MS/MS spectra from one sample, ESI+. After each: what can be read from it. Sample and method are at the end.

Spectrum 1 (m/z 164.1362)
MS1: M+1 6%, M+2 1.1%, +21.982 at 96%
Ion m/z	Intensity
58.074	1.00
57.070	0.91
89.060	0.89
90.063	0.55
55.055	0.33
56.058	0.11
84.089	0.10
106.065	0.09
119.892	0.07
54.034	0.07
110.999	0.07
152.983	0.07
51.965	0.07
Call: No confident match or formula. Elutes at 579 s.

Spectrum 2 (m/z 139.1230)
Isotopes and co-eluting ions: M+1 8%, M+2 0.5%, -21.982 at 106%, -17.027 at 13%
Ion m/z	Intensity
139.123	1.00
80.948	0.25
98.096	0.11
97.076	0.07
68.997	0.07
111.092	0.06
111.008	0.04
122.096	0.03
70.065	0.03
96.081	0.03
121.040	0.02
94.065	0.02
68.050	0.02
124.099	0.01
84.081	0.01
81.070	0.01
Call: Ion formula C8H15N2+; adduct and structure open. Elutes at 580 s.

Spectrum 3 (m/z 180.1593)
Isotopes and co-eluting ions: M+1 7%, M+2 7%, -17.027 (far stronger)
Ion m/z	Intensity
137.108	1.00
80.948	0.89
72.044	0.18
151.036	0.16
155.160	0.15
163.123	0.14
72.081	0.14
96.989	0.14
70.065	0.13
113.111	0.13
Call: No annotation. Elutes at 584 s.

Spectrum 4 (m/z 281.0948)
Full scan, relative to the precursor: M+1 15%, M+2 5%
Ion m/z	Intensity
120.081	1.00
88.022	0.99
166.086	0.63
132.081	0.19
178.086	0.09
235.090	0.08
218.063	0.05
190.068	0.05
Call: Tentatively 3-phenyl-2-(1,3-thiazolidine-4-carbonylamino)propanoic acid, O=C(O)C(Cc1ccccc1)NC(=O)C1CSCN1 or a related isomer (C13H16N2O3S, [M+H]+). Likely class: Carboxylic acids and derivatives. (p = 0.58). Elutes at 584 s.
Assigned peaks: 88.022 = C3H6NS+ (C10H11NO3 lost) | 120.081 = C8H10N+ (C5H7NO3S lost) | 132.081 = C9H10N+ (C4H7NO3S lost) | 166.086 = C9H12NO2+ (C4H5NOS lost) | 178.086 = C10H12NO2+ (C3H5NOS lost) | 190.068 = C11H12NS+ (C2H5NO3 lost) | 218.063 = C12H12NOS+ (CH5NO2 lost) | 235.090 = C12H15N2OS+ (CH2O2 lost)
Chance of each structure for C13H16N2O3S [M+H]+: 3-phenyl-2-(1,3-thiazolidine-4-carbonylamino)propanoic acid, O=C(O)C(Cc1ccccc1)NC(=O)C1CSCN1: 58% | other: 42%

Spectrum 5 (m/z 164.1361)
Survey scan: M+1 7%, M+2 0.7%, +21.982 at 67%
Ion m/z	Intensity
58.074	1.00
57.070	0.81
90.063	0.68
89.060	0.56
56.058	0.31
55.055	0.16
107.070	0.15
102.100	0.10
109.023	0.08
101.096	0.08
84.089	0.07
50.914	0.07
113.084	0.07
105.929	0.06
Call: Not annotated. Elutes at 586 s.

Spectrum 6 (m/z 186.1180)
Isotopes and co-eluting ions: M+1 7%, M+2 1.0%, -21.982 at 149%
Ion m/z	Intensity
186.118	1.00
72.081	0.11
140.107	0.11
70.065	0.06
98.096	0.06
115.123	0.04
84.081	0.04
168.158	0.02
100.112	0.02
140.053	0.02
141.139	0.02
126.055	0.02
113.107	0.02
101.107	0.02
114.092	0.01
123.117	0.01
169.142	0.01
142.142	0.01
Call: Small ions: 141.139 C8H17N2+, 123.117 C9H15+, 115.123 C6H15N2+, 113.107 C6H13N2+. Elutes at 586 s.

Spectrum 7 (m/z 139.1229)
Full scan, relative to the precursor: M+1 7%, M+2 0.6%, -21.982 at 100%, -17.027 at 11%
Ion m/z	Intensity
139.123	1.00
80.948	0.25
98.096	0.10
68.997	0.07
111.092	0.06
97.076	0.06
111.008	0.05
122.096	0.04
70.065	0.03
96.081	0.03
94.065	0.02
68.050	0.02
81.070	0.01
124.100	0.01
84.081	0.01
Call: Ion formula C8H15N2+; adduct and structure open. This scan alone may not settle the call. Elutes at 590 s.

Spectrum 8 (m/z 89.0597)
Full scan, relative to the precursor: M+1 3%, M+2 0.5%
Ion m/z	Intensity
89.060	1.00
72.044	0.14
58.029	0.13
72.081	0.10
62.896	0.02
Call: Best ion formula, uncertain: C4H9O2+. This ion alone may not settle the call. Elutes at 591 s.

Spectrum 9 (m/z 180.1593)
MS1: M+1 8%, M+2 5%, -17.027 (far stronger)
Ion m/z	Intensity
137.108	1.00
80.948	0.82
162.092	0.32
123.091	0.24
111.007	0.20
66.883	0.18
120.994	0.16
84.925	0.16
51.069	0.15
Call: No annotation. Elutes at 591 s.

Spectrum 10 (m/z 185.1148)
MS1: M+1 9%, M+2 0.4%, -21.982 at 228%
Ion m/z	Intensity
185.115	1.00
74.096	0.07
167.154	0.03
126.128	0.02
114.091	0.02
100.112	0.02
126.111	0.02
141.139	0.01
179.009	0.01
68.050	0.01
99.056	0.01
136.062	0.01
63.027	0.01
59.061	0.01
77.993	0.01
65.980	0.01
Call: Small ions: 114.091 C6H12NO+, 74.096 C4H12N+. Elutes at 593 s.

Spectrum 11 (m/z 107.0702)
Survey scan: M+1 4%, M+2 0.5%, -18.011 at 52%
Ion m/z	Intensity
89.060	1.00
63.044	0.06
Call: Ion C4H11O3+, likely [M+H]+ of C4H10O3; structure open. (p = 0.73). Elutes at 593 s.
Assigned peaks: 63.044 = C2H7O2+ (C2H4O lost) | 89.060 = C4H9O2+ (H2O lost)
Chance of each structure for C4H10O3 [M+H]+: Diethylene glycol, OCCOCCO: 41% | 1,2,4-Butanetriol, OCCC(O)CO: 21% | 3-methoxypropane-1,2-diol, COCC(O)CO: 9% | other: 29%

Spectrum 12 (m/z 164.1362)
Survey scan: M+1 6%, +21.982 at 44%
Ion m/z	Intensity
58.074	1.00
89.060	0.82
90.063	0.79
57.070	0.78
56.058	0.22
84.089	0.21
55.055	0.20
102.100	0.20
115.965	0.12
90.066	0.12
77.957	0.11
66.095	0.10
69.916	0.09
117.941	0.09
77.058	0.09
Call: No confident match or formula. Elutes at 593 s.

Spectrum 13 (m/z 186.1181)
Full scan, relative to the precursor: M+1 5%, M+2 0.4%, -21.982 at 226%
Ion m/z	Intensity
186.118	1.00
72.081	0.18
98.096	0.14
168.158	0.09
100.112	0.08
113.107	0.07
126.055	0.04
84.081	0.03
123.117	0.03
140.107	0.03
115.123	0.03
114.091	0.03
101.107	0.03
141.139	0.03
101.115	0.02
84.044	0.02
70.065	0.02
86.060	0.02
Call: Small ions: 141.139 C8H17N2+, 123.117 C9H15+, 115.123 C6H15N2+, 113.107 C6H13N2+. Elutes at 594 s.

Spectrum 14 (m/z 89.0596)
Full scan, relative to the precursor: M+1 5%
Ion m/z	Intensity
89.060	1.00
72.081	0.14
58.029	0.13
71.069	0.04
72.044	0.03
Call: Ion formula C4H9O2+; adduct and structure open. This ion alone may not settle the call. Elutes at 598 s.

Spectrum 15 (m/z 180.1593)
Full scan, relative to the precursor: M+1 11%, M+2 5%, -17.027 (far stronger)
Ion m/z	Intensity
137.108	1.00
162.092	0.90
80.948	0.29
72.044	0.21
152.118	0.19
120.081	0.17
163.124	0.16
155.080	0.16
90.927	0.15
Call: No confident match or formula. Elutes at 598 s.

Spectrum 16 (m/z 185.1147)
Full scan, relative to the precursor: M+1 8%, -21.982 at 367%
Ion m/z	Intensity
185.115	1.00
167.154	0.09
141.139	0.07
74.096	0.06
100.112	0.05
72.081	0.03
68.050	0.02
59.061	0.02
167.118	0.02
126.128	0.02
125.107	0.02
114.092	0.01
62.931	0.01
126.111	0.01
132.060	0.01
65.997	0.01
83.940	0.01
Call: Small ions: 125.107 C7H13N2+, 114.092 C6H12NO+, 74.096 C4H12N+. Elutes at 600 s.

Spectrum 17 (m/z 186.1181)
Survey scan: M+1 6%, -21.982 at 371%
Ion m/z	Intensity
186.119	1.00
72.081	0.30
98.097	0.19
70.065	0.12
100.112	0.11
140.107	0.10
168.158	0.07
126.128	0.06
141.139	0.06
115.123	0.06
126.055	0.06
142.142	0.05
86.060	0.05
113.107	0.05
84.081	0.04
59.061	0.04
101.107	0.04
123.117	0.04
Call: Small ions: 141.139 C8H17N2+, 126.128 C8H16N+, 123.117 C9H15+, 115.123 C6H15N2+, 113.107 C6H13N2+. Elutes at 601 s.

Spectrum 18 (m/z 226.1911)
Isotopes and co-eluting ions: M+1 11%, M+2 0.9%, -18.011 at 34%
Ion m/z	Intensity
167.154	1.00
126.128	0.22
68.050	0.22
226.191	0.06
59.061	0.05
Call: Best ion formula, uncertain: C12H24N3O+. This ion alone may not settle the call. (p = 0.77). Elutes at 604 s.
Assigned peaks: 59.061 = C2H7N2+ (C10H17NO lost) | 68.050 = C4H6N+ (C8H18N2O lost) | 126.128 = C8H16N+ (C4H8N2O lost) | 167.154 = C10H19N2+ (C2H5NO lost) | 226.191 = C12H24N3O+ precursor

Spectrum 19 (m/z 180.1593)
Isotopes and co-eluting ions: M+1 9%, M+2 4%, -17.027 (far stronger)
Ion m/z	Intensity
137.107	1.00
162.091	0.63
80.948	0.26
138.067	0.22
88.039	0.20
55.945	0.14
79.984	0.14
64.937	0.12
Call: Unknown. Elutes at 605 s.

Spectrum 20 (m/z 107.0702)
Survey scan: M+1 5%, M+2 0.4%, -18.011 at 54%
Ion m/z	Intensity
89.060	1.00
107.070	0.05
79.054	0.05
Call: Tentatively Diethylene glycol, OCCOCCO or a related isomer (C4H10O3, [M+H]+). Likely class: Organooxygen compounds. (p = 0.52). Elutes at 607 s.
Assigned peaks: 89.060 = C4H9O2+ (H2O lost) | 107.070 = C4H11O3+ precursor
Chance of each structure for C4H10O3 [M+H]+: Diethylene glycol, OCCOCCO: 47% | other: 53%

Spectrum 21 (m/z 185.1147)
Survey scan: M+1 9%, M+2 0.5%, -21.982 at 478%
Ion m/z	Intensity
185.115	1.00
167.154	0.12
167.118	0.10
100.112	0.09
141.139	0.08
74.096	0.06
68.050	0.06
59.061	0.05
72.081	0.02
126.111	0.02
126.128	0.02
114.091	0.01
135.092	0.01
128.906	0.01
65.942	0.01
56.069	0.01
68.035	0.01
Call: Small ions: 114.091 C6H12NO+, 74.096 C4H12N+. Elutes at 607 s.

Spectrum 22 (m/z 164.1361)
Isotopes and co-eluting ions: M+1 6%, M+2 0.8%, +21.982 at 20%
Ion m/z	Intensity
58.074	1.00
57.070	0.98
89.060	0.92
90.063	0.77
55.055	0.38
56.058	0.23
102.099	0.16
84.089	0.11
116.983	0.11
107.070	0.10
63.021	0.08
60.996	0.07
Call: Unknown. Elutes at 608 s.

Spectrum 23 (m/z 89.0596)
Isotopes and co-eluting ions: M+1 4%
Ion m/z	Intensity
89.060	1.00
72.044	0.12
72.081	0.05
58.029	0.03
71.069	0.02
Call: Best ion formula, uncertain: C4H9O2+. May be an in-source fragment. Elutes at 612 s.

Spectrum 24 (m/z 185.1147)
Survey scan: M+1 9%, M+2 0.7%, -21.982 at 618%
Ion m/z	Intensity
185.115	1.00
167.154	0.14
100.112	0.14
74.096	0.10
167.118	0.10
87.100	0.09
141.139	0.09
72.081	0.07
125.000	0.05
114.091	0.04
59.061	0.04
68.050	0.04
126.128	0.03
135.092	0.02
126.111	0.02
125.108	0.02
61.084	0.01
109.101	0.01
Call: Small ions: 125.108 C7H13N2+, 114.091 C6H12NO+, 74.096 C4H12N+. Elutes at 615 s.

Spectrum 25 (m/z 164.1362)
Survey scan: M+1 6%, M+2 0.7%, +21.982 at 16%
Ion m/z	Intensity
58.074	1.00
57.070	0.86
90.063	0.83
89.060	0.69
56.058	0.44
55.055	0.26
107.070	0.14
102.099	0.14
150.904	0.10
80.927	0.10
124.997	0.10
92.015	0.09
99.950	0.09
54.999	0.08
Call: Not annotated. Elutes at 615 s.

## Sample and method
Organism or sample type: Mus musculus
Instrument: Thermo Exactive Plus Orbitrap
Sample: method: HILIC, positive mode; material: bone marrow-derived macrophages; time: 9 h; treatment: medium control (no LPS, complete medium); genotype: wild type; chromatography: HILIC; XBridge BEH Amide (150 x 2.1mm, 2.5um)
Dataset: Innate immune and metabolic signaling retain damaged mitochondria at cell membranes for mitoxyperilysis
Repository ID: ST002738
